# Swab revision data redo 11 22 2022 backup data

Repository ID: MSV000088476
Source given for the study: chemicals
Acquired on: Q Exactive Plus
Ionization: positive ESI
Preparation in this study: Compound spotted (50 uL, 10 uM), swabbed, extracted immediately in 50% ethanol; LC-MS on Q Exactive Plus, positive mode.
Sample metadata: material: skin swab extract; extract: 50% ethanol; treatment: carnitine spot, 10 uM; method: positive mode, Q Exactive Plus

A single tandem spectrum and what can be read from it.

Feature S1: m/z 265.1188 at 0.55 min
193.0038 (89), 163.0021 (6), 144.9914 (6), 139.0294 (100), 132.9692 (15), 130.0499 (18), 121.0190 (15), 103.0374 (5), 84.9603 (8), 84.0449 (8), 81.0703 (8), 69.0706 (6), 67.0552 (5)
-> Likely Phenylacetylglutamine, NC(=O)CCC(NC(=O)Cc1ccccc1)C(=O)O (C13H16N2O4, [M+H]+). Much of the strong signal is not assigned to this ion.
